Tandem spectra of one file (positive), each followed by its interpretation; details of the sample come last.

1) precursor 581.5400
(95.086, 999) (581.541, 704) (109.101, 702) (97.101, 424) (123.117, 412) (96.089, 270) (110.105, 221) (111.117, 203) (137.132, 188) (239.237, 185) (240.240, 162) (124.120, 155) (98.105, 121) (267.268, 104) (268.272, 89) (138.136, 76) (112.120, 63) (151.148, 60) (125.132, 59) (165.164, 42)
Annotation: Fragments with one fitting formula: 151.148 C11H19+, 137.132 C10H17+, 125.132 C9H17+, 123.117 C9H15+, 111.117 C8H15+, 109.101 C8H13+, 97.101 C7H13+, 95.086 C7H11+. No confident formula. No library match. Observed at 63.1 min.

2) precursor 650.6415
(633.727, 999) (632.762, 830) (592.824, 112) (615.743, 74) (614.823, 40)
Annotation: Ion formula probably C42H84NO3+. A better scan would help confirm this. Much of the strong signal is not assigned to this ion. Observed at 63.3 min.

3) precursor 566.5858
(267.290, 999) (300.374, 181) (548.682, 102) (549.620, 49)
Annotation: Ion C37H76NO2+, likely [M+H]+ of C37H75NO2; structure open. A better scan would help confirm this. Observed at 63.3 min.

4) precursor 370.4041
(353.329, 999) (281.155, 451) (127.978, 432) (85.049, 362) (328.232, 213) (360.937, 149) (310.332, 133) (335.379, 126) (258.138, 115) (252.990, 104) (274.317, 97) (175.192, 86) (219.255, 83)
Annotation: The ion is C24H52NO+. A better scan would help confirm this. Much of the strong signal is not assigned to this ion. Observed at 63.4 min.

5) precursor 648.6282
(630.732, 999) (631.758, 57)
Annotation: The ion is C42H82NO3+. A better scan would help confirm this. Much of the strong signal is not assigned to this ion. Observed at 63.4 min.

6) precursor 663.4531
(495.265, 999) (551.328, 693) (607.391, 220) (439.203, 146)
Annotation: Mass differences fit C4H8 to 607.391. [M+H]+ of C42H63O4P; probably Tris(2,4-di-tert-butylphenyl)phosphate, CC(C)(C)c1ccc(OP(=O)(Oc2ccc(C(C)(C)C)cc2C(C)(C)C)Oc2ccc(C(C)(C)C)cc2C(C)(C)C)c(C(C)(C)C)c1 or a near isomer. Class: Organic phosphoric acids and derivatives. Observed at 63.4 min.
Ranked candidates for C42H63O4P [M+H]+: Tris(2,4-di-tert-butylphenyl)phosphate, CC(C)(C)c1ccc(OP(=O)(Oc2ccc(C(C)(C)C)cc2C(C)(C)C)Oc2ccc(C(C)(C)C)cc2C(C)(C)C)c(C(C)(C)C)c1: 0.40; tris(3,5-ditert-butylphenyl) phosphate, CC(C)(C)c1cc(OP(=O)(Oc2cc(C(C)(C)C)cc(C(C)(C)C)c2)Oc2cc(C(C)(C)C)cc(C(C)(C)C)c2)cc(C(C)(C)C)c1: 0.04; other: 0.56

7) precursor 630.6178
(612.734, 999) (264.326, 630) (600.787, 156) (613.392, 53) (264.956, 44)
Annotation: The ion is C42H80NO2+. A better scan would help confirm this. Much of the strong signal is not assigned to this ion. Observed at 63.4 min.

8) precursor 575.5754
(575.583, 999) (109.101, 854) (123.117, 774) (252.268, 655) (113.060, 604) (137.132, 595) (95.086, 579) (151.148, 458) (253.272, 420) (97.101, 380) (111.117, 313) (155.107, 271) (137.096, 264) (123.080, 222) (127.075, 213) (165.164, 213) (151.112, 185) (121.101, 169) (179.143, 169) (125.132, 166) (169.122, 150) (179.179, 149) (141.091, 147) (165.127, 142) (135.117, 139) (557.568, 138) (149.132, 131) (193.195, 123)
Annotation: Mass differences fit H2O to 557.568. Fragments with one fitting formula: 165.164 C12H21+, 151.148 C11H19+, 137.132 C10H17+, 123.117 C9H15+, 111.117 C8H15+, 109.101 C8H13+, 97.101 C7H13+, 95.086 C7H11+. No confident formula. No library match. Observed at 63.5 min.

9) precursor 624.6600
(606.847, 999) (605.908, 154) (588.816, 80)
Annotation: Ion formula probably C41H86NO2+. A better scan would help confirm this. Observed at 63.5 min.

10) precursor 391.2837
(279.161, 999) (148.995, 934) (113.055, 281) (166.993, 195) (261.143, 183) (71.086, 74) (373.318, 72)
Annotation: Ion formula probably C24H39O4+. A better scan would help confirm this. Much of the strong signal is not assigned to this ion. Observed at 63.8 min.

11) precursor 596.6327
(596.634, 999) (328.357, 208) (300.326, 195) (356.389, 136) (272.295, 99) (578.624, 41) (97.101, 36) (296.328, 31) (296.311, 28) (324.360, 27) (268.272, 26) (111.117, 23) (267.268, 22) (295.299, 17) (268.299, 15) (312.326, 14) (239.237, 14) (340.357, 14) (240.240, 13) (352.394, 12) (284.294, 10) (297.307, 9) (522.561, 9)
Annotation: Mass differences fit H2O to 578.624. Fragments with one fitting formula: 111.117 C8H15+, 97.101 C7H13+. Candidate ion formulas, none certain: C39H82NO2+ (score 0.88, explains 84%). If right, neutral C39H81NO2, [M+H]+. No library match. Observed at 63.8 min.

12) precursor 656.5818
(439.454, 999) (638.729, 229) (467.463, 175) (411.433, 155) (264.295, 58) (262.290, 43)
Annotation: Ion formula probably C39H78NO6+. A better scan would help confirm this. Observed at 63.9 min.

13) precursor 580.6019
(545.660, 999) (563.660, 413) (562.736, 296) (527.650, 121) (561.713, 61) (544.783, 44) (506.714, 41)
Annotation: Ion formula probably C38H78NO2+. A better scan would help confirm this. Much of the strong signal is not assigned to this ion. Observed at 64.0 min.

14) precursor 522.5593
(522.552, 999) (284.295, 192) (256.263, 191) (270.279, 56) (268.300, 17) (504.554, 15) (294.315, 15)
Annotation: Candidate ion formulas, none certain: C35H72NO+ (score 0.83, explains 94%). If right, neutral C35H71NO, [M+H]+. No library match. Observed at 64.0 min.

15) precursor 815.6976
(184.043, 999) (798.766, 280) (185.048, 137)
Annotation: Ion formula probably C47H96N2O6P+. A better scan would help confirm this. Observed at 64.1 min.

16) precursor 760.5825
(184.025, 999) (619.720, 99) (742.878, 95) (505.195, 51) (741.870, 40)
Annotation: Ion formula probably C42H83NO8P+. A better scan would help confirm this. Observed at 64.1 min.

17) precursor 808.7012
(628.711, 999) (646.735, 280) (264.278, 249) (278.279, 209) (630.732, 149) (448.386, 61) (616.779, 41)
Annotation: Ion formula probably C49H94NO7+. A better scan would help confirm this. Observed at 64.2 min.

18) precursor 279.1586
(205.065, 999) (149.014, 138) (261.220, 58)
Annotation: The ion is C16H23O4+. A better scan would help confirm this. Much of the strong signal is not assigned to this ion. Observed at 64.2 min.

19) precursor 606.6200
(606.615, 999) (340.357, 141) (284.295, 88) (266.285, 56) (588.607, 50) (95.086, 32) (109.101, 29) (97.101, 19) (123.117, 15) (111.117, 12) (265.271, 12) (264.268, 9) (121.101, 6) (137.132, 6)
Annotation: Mass differences fit H2O to 588.607. Tentatively the lipid Cer 40:0;O2 (C40H81NO3, [M+H-H2O]+). Observed at 64.2 min.

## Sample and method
Organism or sample type: Homo sapiens
Acquired on: LTQ Orbitrap Velos
Method: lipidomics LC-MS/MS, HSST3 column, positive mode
Time: 24 h
Material: primary lung fibroblasts
Treatment: mock infection (control)
Study: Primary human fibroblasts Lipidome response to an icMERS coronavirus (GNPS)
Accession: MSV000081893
